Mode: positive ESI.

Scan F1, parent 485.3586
++++ >50%: 102.0913 [C5H12NO+] / 485.3585 [C26H49N2O6+ precursor] | +++ 15-50%: 184.1695 [C11H22NO+ from *C1CC(C)(C)N(CCO)C(C)(C)C1] | ++ 4-15%: 84.0809 [C5H10N+ tetrahydropyridinium (piperidine type)] / 123.1168 [C9H15+] / 128.1070 [C7H14NO+] / 140.1432 [C9H18N+] / 146.1176 [C7H16NO2+] / 302.1956 [C15H28NO5+ from *OC(=O)CCC(=O)OC1CC(C)(C)N(CCO)C(C)(C)C1]
What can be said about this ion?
[M+H]+ of C26H48N2O6, probably CC1(C)CC(OC(=O)CCC(=O)OC2CC(C)(C)N(CCO)C(C)(C)C2)CC(C)(C)N1CCO. Likely class: Piperidines. Estimated probability 0.71. Retention time: 1.7 min.
Candidates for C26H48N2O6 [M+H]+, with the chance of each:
  CC1(C)CC(OC(=O)CCC(=O)OC2CC(C)(C)N(CCO)C(C)(C)C2)CC(C)(C)N1CCO (0.71)
  CCON1C(C)(C)CC(OC(=O)CCC(=O)OC2CC(C)(C)N(OCC)C(C)(C)C2)CC1(C)C (0.04)
  something else (0.25)

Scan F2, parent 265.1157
++++ >50%: 265.1158 [C11H18N2NaO4+ precursor] | +++ 15-50%: 102.0914 [C5H12NO+] / 123.1168 [C9H15+] / 152.0318 [C5H7NNaO3+] | ++ 4-15%: 81.0700 [C6H9+] / 144.1020 [C7H14NO2+] / 146.1175 [C7H16NO2+] / 215.1520 | + <4%: 84.0808 [C5H10N+] / 87.0442 [C4H7O2+] / 103.0949 / 106.0863 [C4H12NO2+] / 128.1066 [C7H14NO+] / 145.0498 [C6H9O4+] / 145.1053 / 193.1388 / 202.1080 [C9H16NO4+ (C2H2NNa lost)] / 246.1337
Annotation?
Ion C11H18N2NaO4+, likely [M+Na]+ of C11H18N2O4; structure open. Estimated probability 0.77. Retention time: 1.8 min.
Candidates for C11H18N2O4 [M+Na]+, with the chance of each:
  Pyroglutamylleucine, CC(C)CC(NC(=O)C1CCC(=O)N1)C(=O)O (0.10)
  CC(C)CC1NC(=O)C(CCC(=O)O)NC1=O (0.07)
  PyroglutamylIsoleucine, CCC(C)C(NC(=O)C1CCC(=O)N1)C(=O)O (0.05)
  something else (0.78)

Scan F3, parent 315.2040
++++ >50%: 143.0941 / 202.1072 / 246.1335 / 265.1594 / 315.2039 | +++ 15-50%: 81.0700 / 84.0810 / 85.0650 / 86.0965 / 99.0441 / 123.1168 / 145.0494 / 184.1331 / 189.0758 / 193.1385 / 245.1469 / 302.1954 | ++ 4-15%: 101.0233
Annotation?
Low-mass fragments fit 123.1168 C9H15+, 101.0233 C4H5O3+, 99.0441 C5H7O2+, 86.0965 C5H12N+, 85.0650 C5H9O+, 84.0810 C5H10N+, 81.0700 C6H9+. Retention time: 1.8 min.

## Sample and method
Sample origin: Homo sapiens
Mass spectrometer: Q Exactive
Method: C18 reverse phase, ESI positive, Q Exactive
Material: tooth powder
Extract: methanol-water (1:1)
Clinical group: no disease reported
Project: phase2 1000 teeth
